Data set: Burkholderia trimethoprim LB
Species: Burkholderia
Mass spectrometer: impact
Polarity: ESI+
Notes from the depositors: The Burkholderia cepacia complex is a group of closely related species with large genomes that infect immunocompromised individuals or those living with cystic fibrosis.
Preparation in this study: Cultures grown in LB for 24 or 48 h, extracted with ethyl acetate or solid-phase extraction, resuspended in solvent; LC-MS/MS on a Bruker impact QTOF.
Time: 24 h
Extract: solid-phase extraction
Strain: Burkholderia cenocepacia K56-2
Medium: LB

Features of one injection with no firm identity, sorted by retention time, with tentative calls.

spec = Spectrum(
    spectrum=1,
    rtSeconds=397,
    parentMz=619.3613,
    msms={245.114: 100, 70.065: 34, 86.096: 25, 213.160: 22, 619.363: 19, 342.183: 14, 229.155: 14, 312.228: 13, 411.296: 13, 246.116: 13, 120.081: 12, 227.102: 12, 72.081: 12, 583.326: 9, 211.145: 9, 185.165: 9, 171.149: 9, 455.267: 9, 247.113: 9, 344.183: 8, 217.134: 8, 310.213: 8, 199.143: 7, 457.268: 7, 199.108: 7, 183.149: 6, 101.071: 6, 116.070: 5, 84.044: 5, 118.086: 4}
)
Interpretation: Fragments with one fitting formula: 171.149 C9H19N2O+, 116.070 C5H10NO2+, 101.071 C4H9N2O+, 86.096 C5H12N+, 72.081 C4H10N+, 70.065 C4H8N+. Possible markers: 86.096 (leucine or isoleucine immonium), 70.065 (proline immonium).

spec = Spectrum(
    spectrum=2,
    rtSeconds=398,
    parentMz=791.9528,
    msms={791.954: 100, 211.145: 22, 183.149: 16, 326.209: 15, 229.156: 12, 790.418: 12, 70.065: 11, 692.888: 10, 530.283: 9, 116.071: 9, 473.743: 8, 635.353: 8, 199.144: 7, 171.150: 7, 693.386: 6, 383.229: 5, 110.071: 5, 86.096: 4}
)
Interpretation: Fragments with one fitting formula: 171.150 C9H19N2O+, 116.071 C5H10NO2+, 110.071 C5H8N3+, 86.096 C5H12N+, 70.065 C4H8N+. Possible markers: 110.071 (histidine immonium), 86.096 (leucine or isoleucine immonium), 70.065 (proline immonium).

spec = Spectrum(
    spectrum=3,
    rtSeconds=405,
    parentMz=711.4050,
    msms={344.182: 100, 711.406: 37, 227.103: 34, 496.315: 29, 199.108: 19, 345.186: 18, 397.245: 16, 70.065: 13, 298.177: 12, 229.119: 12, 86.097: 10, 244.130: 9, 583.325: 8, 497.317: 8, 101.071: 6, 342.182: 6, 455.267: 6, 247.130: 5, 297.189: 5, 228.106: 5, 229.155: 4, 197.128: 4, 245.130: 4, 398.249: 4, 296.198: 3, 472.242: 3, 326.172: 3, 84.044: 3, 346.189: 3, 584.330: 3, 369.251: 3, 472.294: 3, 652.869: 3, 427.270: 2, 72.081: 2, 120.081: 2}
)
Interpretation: Candidate ion formulas, none certain: C36H59N2O12+, score 0.08. Fragments with one fitting formula: 101.071 C4H9N2O+, 86.097 C5H12N+, 70.065 C4H8N+.

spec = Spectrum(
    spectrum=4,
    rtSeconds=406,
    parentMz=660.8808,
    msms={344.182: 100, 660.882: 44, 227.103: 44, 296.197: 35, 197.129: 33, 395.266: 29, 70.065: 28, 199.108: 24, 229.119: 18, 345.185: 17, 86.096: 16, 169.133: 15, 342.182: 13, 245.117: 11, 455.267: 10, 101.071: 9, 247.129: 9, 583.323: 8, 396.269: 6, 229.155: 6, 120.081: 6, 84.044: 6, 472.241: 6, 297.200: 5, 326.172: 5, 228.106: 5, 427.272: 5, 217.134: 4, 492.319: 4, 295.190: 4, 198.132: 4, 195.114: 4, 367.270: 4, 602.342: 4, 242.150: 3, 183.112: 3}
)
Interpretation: Fragments with one fitting formula: 169.133 C9H17N2O+, 101.071 C4H9N2O+, 86.096 C5H12N+, 84.044 C4H6NO+, 70.065 C4H8N+. Possible markers: 86.096 (leucine or isoleucine immonium), 70.065 (proline immonium).

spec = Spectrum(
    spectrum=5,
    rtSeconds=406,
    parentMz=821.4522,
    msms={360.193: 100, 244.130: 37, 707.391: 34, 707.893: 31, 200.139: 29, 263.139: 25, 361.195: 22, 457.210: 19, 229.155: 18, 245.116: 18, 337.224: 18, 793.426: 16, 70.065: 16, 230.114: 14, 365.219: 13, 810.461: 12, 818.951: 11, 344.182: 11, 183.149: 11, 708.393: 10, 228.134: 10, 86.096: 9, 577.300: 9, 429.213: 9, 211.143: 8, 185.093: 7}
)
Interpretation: Fragments with one fitting formula: 86.096 C5H12N+, 70.065 C4H8N+. Possible markers: 70.065 (proline immonium).

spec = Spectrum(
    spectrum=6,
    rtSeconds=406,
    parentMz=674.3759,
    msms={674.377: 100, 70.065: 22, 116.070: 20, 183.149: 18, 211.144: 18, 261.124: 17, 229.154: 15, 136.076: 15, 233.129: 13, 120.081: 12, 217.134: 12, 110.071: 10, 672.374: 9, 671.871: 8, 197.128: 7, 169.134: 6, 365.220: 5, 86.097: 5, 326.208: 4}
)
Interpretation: Fragments with one fitting formula: 169.134 C9H17N2O+, 136.076 C8H10NO+, 116.070 C5H10NO2+, 86.097 C5H12N+, 70.065 C4H8N+. Possible markers: 136.076 (tyrosine immonium), 86.097 (leucine or isoleucine immonium), 70.065 (proline immonium).

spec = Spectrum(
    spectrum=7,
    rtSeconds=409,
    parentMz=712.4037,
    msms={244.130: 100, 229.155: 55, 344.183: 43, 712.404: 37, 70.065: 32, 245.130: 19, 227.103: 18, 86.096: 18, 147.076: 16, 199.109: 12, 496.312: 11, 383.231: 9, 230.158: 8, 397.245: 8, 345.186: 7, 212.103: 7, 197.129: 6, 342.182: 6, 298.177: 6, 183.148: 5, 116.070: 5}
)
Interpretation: Fragments with one fitting formula: 147.076 C5H11N2O3+, 86.096 C5H12N+, 70.065 C4H8N+. Possible markers: 86.096 (leucine or isoleucine immonium), 70.065 (proline immonium).

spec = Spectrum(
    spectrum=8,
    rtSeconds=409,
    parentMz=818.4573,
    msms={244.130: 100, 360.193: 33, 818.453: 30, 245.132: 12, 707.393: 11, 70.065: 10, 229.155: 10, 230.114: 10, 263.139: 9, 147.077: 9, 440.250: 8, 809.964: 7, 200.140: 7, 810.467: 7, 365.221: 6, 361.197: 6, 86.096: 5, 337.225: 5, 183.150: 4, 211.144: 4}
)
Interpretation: Fragments with one fitting formula: 86.096 C5H12N+, 70.065 C4H8N+.

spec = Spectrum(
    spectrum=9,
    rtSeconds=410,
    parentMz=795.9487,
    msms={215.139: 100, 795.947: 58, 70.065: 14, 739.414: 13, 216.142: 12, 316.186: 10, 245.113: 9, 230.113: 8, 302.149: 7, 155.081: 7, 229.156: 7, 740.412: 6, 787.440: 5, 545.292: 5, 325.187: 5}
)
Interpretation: Fragments with one fitting formula: 155.081 C7H11N2O2+, 70.065 C4H8N+.

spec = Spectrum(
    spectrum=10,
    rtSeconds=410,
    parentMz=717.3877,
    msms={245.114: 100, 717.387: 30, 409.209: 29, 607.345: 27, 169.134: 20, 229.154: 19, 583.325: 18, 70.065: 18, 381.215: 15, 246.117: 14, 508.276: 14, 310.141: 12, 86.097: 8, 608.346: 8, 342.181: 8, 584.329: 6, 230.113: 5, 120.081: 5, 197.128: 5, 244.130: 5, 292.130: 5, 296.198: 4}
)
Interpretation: Fragments with one fitting formula: 169.134 C9H17N2O+, 86.097 C5H12N+, 70.065 C4H8N+. Possible markers: 70.065 (proline immonium).

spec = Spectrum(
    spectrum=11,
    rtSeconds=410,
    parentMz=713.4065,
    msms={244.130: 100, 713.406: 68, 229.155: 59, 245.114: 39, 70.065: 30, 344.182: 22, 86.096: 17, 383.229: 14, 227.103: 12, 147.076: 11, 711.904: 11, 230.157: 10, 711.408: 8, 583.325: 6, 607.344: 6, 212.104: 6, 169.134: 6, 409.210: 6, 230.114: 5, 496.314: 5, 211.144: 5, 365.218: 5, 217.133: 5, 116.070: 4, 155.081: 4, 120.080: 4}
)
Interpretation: Fragments with one fitting formula: 169.134 C9H17N2O+, 147.076 C5H11N2O3+, 86.096 C5H12N+, 70.065 C4H8N+. Possible markers: 86.096 (leucine or isoleucine immonium), 70.065 (proline immonium).

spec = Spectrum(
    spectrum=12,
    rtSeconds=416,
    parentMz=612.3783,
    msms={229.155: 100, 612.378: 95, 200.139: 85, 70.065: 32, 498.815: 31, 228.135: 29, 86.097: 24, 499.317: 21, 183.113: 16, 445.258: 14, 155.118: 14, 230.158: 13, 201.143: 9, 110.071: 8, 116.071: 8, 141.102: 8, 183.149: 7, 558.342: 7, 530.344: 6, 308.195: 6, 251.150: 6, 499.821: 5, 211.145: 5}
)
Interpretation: Fragments with one fitting formula: 155.118 C8H15N2O+, 116.071 C5H10NO2+, 110.071 C5H8N3+, 86.097 C5H12N+, 70.065 C4H8N+. Possible markers: 86.097 (leucine or isoleucine immonium), 70.065 (proline immonium).

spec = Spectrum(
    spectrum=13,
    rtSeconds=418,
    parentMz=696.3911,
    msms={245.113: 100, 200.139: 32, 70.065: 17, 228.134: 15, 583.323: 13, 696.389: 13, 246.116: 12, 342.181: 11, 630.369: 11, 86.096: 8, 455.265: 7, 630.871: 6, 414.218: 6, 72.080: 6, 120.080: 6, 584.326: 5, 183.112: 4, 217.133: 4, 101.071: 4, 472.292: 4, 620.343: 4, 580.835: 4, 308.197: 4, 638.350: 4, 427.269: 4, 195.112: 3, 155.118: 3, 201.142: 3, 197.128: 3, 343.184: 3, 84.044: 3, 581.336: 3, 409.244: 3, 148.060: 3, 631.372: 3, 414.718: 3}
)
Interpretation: Fragments with one fitting formula: 86.096 C5H12N+, 72.080 C4H10N+, 70.065 C4H8N+. Possible markers: 70.065 (proline immonium).

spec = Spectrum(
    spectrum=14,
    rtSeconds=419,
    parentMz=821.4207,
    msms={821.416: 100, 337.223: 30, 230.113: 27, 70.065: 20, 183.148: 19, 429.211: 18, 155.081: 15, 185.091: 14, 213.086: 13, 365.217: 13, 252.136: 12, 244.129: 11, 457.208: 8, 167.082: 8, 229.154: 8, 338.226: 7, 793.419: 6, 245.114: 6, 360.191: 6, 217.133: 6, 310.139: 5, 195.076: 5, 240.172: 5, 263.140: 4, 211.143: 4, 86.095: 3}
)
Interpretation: Tentative composition C41H57N8O10+.
Assigned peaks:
  m/z 70.065 C4H8N+
  m/z 155.081 C7H11N2O2+
  m/z 167.082 C8H11N2O2+
  m/z 185.091 C8H13N2O3+
  m/z 195.076 C9H11N2O3+
  m/z 211.143 C11H19N2O2+
  m/z 213.086 C9H13N2O4+
  m/z 217.133 C13H17N2O+
  m/z 229.154 C11H21N2O3+
  m/z 230.113 C9H16N3O4+
  m/z 244.129 C10H18N3O4+
  m/z 263.140 C17H17N3+•
  m/z 360.191 C19H26N3O4+
  m/z 821.416 precursor

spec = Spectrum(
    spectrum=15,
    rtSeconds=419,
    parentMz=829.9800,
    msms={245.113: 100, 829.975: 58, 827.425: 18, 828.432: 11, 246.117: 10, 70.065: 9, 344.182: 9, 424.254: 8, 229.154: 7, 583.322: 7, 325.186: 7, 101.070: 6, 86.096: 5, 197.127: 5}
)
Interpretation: Fragments with one fitting formula: 101.070 C4H9N2O+, 86.096 C5H12N+, 70.065 C4H8N+.

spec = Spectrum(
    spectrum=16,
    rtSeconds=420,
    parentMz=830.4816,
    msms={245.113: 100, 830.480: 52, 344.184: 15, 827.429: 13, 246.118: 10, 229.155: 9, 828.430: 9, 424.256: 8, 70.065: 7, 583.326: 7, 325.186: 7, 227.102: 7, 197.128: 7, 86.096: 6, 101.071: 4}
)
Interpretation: Fragments with one fitting formula: 86.096 C5H12N+, 70.065 C4H8N+.
